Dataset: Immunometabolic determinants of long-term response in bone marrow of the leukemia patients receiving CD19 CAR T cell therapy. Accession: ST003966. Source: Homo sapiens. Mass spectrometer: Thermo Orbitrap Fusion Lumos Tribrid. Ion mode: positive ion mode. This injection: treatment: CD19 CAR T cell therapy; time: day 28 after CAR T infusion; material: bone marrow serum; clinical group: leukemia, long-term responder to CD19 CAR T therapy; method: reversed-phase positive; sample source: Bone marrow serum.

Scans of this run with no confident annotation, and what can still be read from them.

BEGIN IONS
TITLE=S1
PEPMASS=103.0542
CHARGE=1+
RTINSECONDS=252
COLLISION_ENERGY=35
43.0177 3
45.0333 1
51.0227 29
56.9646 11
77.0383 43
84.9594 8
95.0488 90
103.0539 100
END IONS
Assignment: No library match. No formula scored well. Small ions: 77.0383 C6H5+, 51.0227 C4H3+.

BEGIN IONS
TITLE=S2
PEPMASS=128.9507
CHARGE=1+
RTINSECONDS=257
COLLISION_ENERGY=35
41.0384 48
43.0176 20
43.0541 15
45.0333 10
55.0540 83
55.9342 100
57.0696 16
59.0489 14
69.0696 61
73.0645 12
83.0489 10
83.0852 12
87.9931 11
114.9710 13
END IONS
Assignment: Tentative composition C2H3Cl2O2+. The call may need more than this one scan. Much of the strong signal is not assigned to this ion.

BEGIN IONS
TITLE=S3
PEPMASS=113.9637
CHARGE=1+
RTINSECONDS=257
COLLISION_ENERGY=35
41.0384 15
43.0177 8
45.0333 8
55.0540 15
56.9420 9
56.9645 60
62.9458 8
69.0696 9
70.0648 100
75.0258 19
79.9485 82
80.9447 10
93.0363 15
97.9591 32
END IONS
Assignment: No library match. No formula scored well.
